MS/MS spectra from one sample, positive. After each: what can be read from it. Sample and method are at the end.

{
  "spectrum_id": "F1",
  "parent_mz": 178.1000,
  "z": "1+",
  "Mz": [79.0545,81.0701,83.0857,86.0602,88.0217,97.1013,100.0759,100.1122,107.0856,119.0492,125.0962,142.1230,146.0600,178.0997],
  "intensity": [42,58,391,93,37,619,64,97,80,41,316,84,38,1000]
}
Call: Neutral losses: HCl to 142.1230. Peaks explained: 100.1122 C6H14N+, 97.1013 C7H13+, 86.0602 C4H8NO+, 83.0857 C6H11+. [M+H]+ of C8H16ClNO; best candidate, uncertain: 8-chlorooctanamide, NC(=O)CCCCCCCCl. Eluted at 396 s.
Candidates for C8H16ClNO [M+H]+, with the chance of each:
  8-chlorooctanamide, NC(=O)CCCCCCCCl, p=0.64
  other, p=0.36

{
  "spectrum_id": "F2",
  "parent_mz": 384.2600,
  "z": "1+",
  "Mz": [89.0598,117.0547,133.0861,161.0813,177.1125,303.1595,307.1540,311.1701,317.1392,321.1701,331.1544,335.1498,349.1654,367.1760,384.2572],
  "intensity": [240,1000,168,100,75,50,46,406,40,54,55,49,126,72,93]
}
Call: [M+NH4]+ of C17H34O8; best candidate, uncertain: CCCCOCCOCCOCCOCCOCCOCC(=O)OC. Eluted at 398 s.
Candidates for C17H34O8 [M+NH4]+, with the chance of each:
  CCCCOCCOCCOCCOCCOCCOCC(=O)OC, p=0.51
  other, p=0.49

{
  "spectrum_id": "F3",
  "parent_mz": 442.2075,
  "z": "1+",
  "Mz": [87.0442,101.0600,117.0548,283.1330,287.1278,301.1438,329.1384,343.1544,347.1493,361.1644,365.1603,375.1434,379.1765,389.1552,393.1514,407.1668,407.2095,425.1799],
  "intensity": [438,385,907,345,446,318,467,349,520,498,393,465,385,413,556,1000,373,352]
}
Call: Neutral losses: NH3 to 425.1799. Main product ions: 347.1493 C19H23O6+, 117.0548 C5H9O3+. Ion C21H32NO9+, likely [M+NH4]+ of C21H28O9; structure open. Eluted at 398 s.

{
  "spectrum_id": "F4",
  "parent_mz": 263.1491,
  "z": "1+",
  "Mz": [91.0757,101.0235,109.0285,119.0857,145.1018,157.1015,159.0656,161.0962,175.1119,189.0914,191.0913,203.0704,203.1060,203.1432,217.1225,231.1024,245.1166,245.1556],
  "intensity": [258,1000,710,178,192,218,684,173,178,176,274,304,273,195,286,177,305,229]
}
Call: Ion C12H23O6+, likely [M+H]+ of C12H22O6; structure open. Eluted at 399 s.

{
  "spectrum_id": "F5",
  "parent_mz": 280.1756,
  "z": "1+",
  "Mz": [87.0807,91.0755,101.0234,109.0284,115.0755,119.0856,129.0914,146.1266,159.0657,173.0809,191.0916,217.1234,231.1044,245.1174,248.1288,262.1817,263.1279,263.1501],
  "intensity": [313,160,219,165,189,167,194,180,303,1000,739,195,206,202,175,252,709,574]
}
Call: Neutral losses: NH3 to 263.1501. Ion C12H26NO6+, likely [M+NH4]+ of C12H22O6; structure open. Eluted at 399 s.

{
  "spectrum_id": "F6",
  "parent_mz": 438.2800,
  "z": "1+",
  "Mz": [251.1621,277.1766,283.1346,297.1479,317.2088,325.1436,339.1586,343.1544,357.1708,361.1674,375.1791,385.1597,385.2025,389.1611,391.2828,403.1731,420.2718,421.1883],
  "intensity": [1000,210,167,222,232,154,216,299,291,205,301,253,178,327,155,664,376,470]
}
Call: No formula scored well. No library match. Eluted at 399 s.

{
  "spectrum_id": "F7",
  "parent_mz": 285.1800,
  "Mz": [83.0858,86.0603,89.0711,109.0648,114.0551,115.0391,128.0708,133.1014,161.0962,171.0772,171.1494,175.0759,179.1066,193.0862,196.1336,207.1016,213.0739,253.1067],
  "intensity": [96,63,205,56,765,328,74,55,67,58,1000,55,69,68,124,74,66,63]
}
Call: Fragments with one fitting formula: 171.1494 C9H19N2O+, 115.0391 C5H7O3+, 114.0551 C5H8NO2+. No formula scored well. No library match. Eluted at 400 s.

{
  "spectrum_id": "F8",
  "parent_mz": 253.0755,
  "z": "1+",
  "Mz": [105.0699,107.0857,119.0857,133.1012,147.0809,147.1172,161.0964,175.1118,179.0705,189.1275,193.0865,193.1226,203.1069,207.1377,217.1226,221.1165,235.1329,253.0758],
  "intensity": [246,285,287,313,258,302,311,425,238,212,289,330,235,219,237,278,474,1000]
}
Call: Tentative composition C14H15NaOP+. This ion alone may not settle the call. Eluted at 400 s.

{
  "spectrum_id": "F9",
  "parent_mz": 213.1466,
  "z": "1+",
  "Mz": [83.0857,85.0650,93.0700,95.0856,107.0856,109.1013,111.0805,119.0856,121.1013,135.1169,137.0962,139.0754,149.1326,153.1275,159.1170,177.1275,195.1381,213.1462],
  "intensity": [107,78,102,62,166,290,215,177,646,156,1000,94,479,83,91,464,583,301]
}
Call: Tentative composition C10H22NaO3+. This ion alone may not settle the call. Eluted at 403 s.

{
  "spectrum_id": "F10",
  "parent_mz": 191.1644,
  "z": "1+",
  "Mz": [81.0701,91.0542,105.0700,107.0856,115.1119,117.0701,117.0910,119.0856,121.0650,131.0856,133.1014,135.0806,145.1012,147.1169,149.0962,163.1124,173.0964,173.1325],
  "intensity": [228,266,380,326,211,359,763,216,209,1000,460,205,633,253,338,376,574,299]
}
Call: Peaks explained: 117.0910 C6H13O2+, 115.1119 C7H15O+, 107.0856 C8H11+, 81.0701 C6H9+. Ion C10H23O3+, likely [M+H]+ of C10H22O3; structure open. Much of the strong signal is not assigned to this ion. Eluted at 404 s.

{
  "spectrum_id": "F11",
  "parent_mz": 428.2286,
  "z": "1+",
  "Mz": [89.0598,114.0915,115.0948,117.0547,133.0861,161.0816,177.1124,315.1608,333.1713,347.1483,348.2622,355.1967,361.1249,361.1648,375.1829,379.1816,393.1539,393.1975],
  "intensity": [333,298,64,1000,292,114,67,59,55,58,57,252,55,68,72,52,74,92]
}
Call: Tentative composition C21H34NO8+. A better scan would help confirm this. Eluted at 406 s.

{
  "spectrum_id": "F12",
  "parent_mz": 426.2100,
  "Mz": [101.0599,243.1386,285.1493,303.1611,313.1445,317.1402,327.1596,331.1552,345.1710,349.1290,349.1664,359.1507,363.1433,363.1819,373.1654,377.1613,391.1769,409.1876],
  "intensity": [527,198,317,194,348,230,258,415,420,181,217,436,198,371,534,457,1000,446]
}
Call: Tentative composition C19H33NNaO8+. This ion alone may not settle the call. Eluted at 407 s.

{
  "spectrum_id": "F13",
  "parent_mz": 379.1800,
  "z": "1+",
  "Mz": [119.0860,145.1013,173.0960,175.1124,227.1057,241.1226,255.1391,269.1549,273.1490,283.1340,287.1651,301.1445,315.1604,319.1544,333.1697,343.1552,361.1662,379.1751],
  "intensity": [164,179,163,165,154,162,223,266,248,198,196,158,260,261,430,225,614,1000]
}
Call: Fragments with one fitting formula: 173.0960 C12H13O+, 145.1013 C11H13+, 119.0860 C9H11+. No formula scored well. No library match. Eluted at 409 s.

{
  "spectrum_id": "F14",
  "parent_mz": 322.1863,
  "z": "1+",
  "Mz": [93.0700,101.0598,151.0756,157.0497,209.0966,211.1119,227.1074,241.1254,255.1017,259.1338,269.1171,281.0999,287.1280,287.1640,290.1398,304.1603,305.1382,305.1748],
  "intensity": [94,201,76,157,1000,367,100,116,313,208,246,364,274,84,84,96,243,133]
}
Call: Composition C14H28NO7+; not identified further. A better scan would help confirm this. Much of the strong signal is not assigned to this ion. Eluted at 410 s.

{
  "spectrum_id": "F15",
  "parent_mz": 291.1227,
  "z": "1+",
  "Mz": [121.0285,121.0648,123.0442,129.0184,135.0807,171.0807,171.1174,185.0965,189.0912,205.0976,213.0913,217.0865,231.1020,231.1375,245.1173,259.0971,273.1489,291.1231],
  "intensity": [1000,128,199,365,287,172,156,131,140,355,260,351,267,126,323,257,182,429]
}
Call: Neutral losses: CH4O to 259.0971, CH2O2 to 245.1173, C2H4O2 to 231.1020. Main product ions: 245.1173 C15H17O3+, 217.0865 C13H13O3+, 129.0184 C5H5O4+, 121.0285 C7H5O2+. Ion C16H19O5+, likely [M+H]+ of C16H18O5; structure open. Eluted at 413 s.

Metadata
Source given for the study: environmental samples
MS platform: Q Exactive
Preparation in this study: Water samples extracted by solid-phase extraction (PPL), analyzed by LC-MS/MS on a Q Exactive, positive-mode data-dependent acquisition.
Extract: solid-phase extraction (PPL)
Setting: coral reef, Moorea
Material: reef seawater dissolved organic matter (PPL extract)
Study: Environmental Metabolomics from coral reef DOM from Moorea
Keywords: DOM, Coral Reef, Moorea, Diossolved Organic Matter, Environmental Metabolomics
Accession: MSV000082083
